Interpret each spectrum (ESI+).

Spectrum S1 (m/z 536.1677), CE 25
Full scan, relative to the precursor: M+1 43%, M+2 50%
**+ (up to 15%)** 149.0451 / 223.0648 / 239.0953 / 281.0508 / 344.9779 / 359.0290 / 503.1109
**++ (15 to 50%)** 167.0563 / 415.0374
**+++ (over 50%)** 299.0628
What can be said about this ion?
Reads as siloxane background ion. Estimated probability 0.95. Observed at 1140 s.

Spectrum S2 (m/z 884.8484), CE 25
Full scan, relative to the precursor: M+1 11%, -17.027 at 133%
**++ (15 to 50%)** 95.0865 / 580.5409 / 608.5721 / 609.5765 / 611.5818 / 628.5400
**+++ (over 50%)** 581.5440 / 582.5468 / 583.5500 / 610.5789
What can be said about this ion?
Low-mass fragments fit 95.0865 C7H11+. Observed at 1141 s.

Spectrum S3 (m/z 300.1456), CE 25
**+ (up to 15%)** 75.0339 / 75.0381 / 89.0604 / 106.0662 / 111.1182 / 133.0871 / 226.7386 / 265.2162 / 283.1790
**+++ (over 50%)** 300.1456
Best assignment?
Tentative composition C14H22NO6+. The call may need more than this one scan. Observed at 1138 s.

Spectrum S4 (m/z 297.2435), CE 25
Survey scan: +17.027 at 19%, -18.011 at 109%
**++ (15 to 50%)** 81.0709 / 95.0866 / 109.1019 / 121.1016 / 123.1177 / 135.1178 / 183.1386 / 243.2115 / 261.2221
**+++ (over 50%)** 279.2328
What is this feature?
Ion formula C18H33O3+; adduct and structure open. Estimated probability 1.00. Observed at 1142 s.
Assigned peaks: 183.1386 C11H19O2+; 135.1178 C10H15+; 123.1177 C9H15+; 121.1016 C9H13+; 109.1019 C8H13+; 95.0866 C7H11+; 81.0709 C6H9+

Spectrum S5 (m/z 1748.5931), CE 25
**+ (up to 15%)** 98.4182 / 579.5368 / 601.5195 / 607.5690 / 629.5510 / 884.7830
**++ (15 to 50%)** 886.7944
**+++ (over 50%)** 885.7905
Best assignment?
Ion formula C110H212NaO12+; adduct and structure open. Another ion of the same compound would help confirm this. Much of the strong signal is not assigned to this ion. Observed at 1140 s.

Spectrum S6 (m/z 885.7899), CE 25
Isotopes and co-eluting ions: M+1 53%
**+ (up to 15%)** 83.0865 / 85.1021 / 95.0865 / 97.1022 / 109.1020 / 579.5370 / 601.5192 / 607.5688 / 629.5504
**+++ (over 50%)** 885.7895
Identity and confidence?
Low-mass fragments fit 109.1020 C8H13+, 97.1022 C7H13+, 95.0865 C7H11+, 85.1021 C6H13+, 83.0865 C6H11+. Observed at 1139 s.

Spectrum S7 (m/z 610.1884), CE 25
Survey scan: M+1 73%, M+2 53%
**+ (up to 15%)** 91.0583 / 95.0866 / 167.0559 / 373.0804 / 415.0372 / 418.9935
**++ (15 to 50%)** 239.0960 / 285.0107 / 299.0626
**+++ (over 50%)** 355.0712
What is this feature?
Reads as siloxane background ion. Estimated probability 0.95. Observed at 1139 s.

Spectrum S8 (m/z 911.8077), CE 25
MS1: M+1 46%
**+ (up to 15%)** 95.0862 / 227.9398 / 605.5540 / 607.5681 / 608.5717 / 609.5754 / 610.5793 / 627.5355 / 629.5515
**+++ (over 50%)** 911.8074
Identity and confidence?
Tentative composition C57H108NaO6+. Observed at 1141 s.
Assigned peaks: 911.8074 precursor; 629.5515 C39H74NaO4+; 627.5355 C39H72NaO4+; 607.5681 C37H76NaO4+; 95.0862 C7H11+

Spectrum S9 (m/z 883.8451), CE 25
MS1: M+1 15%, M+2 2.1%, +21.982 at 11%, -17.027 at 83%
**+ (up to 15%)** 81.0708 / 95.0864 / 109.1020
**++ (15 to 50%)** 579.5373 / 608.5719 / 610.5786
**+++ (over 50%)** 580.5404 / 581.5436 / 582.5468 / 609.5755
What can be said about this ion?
Low-mass fragments fit 109.1020 C8H13+, 95.0864 C7H11+, 81.0708 C6H9+. Observed at 1140 s.

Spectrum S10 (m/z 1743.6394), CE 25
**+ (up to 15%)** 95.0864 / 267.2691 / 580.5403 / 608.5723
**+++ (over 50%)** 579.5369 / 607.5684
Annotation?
Tentative composition C110H216NO12+. Another ion of the same compound would help confirm this. Much of the strong signal is not assigned to this ion. Observed at 1141 s.

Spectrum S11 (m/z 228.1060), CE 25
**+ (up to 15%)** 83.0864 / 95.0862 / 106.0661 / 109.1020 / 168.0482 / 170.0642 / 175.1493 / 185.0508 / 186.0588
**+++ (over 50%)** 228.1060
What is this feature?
Precursor loses C3H6 to 186.0588. Low-mass fragments fit 109.1020 C8H13+, 106.0661 C7H8N+, 95.0862 C7H11+, 83.0864 C6H11+. Observed at 1139 s.

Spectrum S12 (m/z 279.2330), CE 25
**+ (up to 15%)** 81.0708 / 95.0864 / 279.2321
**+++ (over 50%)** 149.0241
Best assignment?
Ion formula C18H31O2+; adduct and structure open. This scan alone may not settle the call. Much of the strong signal is not assigned to this ion. The spectrum may be mixed. Observed at 1139 s.

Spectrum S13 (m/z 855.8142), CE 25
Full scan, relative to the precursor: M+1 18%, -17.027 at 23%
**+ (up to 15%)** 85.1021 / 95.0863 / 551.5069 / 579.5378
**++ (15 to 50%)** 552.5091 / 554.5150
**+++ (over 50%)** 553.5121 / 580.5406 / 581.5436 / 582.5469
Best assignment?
Ion formula C52H107N2O6+; adduct and structure open. Another ion of the same compound would help confirm this. Observed at 1138 s.

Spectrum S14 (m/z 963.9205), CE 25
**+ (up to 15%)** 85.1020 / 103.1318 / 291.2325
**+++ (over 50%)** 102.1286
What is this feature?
Ion formula C61H120NO6+; adduct and structure open. Class: Glycerolipids. What was isolated is the M+1 isotope of that ion. Estimated probability 0.96. Observed at 1142 s.

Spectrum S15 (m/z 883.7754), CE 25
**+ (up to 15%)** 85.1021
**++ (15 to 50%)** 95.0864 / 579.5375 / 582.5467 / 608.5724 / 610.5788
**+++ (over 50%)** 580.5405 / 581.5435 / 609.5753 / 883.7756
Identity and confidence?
Tentative composition C55H104NaO6+. The spectrum may be mixed. Observed at 1140 s.

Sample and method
Source: Mus musculus
Mass spectrometer: Thermo Q Exactive Plus Orbitrap
Run details: material: liver; time: 16 weeks; treatment: high-fat diet; method: positive mode, reversed phase C18; genotype: wild type
Title: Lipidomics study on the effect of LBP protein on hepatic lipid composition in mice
